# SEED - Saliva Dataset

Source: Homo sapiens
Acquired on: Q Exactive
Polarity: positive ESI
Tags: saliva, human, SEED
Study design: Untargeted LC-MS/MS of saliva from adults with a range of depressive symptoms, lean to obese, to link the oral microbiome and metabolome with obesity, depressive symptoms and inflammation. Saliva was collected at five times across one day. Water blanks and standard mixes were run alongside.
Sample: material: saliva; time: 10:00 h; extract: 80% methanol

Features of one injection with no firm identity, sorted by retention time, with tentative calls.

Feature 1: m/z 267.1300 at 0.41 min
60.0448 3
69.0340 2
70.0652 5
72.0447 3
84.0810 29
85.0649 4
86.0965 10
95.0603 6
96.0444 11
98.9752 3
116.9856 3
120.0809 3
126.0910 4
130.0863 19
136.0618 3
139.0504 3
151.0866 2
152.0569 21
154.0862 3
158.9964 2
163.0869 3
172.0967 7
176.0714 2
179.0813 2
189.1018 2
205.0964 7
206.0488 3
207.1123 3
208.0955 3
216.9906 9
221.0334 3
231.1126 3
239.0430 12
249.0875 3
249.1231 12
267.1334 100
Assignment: Tentative composition C11H20N2NaO4+. This ion alone may not settle the call.

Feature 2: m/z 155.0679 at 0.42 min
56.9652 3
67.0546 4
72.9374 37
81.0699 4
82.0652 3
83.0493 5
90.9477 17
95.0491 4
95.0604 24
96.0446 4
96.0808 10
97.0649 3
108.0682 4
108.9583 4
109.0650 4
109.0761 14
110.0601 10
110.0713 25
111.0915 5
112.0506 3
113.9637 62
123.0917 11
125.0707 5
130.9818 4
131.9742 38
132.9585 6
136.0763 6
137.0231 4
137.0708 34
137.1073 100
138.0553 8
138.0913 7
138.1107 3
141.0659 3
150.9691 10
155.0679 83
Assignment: Tentative composition C6H12NaO3+. This ion alone may not settle the call.

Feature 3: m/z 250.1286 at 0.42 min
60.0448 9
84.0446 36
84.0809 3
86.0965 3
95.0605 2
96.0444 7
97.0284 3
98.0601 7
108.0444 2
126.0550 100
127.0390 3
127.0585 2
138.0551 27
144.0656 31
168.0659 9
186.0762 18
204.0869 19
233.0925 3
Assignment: Peaks explained: 144.0656 C6H10NO3+, 138.0551 C7H8NO2+, 126.0550 C6H8NO2+, 84.0446 C4H6NO+. [M+H]+ of C10H19NO6, probably CCOC1OC(CO)C(O)C(O)C1NC(C)=O. Class: Organooxygen compounds.
Possible structures for C10H19NO6 [M+H]+ (probability): CCOC1OC(CO)C(O)C(O)C1NC(C)=O: 0.71 | something else: 0.29

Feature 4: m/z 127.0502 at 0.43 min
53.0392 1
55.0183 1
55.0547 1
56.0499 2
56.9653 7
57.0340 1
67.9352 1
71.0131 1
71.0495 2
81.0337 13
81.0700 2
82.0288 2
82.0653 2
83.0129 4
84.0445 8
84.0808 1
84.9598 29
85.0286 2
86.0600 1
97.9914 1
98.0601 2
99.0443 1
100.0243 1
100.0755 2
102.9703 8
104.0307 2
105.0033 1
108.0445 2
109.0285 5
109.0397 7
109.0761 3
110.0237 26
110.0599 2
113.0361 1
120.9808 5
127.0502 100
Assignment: Fragments: 110.0237 C5H4NO2+, 109.0397 C5H5N2O+, 84.0445 C4H6NO+. The ion is C5H7N2O2+.

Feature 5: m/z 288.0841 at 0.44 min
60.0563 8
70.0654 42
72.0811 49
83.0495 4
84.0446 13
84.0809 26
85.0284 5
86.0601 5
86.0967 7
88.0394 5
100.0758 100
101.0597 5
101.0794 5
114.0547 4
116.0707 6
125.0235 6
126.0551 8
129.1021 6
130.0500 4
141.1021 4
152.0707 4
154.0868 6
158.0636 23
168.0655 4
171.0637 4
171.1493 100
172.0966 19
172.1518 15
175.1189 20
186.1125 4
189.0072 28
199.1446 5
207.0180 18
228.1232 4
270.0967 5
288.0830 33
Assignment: Low-mass fragments fit 126.0551 C6H8NO2+, 84.0809 C5H10N+, 84.0446 C4H6NO+, 72.0811 C4H10N+, 70.0654 C4H8N+.

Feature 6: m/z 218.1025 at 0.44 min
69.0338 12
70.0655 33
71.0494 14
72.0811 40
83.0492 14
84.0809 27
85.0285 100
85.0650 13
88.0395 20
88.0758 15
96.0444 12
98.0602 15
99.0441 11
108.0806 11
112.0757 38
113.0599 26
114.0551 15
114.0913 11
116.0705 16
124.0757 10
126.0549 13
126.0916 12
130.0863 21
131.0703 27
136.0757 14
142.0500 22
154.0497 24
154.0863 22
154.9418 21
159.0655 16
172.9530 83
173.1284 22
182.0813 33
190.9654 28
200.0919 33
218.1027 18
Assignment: Assigned ions: 85.0285 C4H5O2+, 72.0811 C4H10N+. Tentative composition C9H16NO5+.

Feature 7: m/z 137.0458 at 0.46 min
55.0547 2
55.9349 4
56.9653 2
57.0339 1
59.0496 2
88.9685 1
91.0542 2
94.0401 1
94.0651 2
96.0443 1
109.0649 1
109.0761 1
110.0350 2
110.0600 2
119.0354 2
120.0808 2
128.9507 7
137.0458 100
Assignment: Fragments: 119.0354 C5H3N4+, 110.0350 C4H4N3O+, 94.0401 C4H4N3+. Ion C5H5N4O+, likely [M+H]+ of C5H4N4O; structure open.

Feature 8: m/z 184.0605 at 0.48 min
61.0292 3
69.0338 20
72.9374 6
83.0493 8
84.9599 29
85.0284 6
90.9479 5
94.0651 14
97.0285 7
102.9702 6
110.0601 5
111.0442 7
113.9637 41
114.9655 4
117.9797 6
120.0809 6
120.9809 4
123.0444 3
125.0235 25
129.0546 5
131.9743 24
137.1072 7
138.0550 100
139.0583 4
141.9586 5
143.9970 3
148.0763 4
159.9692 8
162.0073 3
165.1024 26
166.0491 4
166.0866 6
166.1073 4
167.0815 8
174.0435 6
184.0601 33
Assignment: Main product ions: 138.0550 C7H8NO2+, 125.0235 C6H5O3+, 69.0338 C4H5O+. Ion C8H10NO4+, likely [M+H]+ of C8H9NO4; structure open.

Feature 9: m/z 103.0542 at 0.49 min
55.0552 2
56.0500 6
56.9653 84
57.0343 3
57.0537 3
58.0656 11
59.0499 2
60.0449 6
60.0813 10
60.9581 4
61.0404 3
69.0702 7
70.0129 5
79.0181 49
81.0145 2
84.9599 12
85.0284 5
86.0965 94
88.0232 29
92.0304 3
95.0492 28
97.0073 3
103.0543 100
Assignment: Unknown.

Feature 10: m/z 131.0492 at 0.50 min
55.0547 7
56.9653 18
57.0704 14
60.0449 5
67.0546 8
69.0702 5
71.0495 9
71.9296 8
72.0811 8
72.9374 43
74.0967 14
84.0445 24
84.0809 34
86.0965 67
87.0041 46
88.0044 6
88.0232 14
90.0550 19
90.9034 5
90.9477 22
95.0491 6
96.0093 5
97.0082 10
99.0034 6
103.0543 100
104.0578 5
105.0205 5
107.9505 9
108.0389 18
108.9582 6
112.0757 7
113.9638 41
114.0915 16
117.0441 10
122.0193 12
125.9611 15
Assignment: Losses from the precursor: CO to 103.0543. Low-mass fragments fit 103.0543 C8H7+, 84.0809 C5H10N+, 67.0546 C5H7+, 57.0704 C4H9+, 55.0547 C4H7+.

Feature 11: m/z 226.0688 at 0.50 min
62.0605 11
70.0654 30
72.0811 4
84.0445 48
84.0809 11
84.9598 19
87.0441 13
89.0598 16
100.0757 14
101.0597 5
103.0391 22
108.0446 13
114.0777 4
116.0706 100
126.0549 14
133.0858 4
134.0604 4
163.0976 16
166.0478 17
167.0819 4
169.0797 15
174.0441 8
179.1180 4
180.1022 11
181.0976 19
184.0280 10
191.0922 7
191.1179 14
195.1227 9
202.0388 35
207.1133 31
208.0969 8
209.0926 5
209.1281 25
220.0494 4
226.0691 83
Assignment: Ion C8H13NNaO5+, likely [M+Na]+ of C8H13NO5; structure open. This ion alone may not settle the call.

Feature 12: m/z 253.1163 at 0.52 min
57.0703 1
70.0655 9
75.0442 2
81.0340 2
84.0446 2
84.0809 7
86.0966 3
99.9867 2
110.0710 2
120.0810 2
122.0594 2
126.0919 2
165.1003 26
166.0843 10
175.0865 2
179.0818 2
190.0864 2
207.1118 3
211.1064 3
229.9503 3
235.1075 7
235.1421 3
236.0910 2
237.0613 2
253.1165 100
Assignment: Main product ions: 166.0843 C7H13NNaO2+, 165.1003 C7H14N2NaO+, 84.0809 C5H10N+, 70.0655 C4H8N+. Tentative composition C10H18N2NaO4+.

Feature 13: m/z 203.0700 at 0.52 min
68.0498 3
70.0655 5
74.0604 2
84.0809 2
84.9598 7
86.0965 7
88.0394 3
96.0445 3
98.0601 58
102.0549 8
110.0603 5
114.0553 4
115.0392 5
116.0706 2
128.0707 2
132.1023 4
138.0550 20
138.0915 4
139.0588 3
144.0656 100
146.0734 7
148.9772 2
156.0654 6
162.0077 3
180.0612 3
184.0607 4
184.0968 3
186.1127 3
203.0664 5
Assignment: Low-mass fragments fit 115.0392 C5H7O3+, 86.0965 C5H12N+.

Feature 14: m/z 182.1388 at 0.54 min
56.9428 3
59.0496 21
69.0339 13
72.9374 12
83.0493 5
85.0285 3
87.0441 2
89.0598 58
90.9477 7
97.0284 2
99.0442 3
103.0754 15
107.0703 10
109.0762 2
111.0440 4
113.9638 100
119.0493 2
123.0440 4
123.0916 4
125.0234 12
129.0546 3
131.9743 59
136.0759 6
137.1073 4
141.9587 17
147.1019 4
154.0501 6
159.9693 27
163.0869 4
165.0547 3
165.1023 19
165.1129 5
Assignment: Peaks explained: 103.0754 C5H11O2+, 89.0598 C4H9O2+, 59.0496 C3H7O+. Ion C7H20NO4+, likely [M+NH4]+ of C7H16O4; structure open. Some main peaks are unassigned, so the spectrum may be mixed.

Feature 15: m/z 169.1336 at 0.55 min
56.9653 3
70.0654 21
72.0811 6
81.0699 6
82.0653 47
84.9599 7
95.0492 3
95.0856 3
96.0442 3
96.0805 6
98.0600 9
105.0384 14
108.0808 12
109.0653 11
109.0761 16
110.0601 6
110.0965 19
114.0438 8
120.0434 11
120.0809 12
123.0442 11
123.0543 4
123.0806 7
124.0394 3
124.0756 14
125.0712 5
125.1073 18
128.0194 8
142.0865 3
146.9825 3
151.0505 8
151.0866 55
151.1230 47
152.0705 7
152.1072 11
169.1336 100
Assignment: Fragment formulas: 151.1230 C9H15N2+, 125.1073 C7H13N2+, 110.0965 C7H12N+, 109.0761 C6H9N2+, 82.0653 C5H8N+, 70.0654 C4H8N+. The ion is C9H17N2O+.
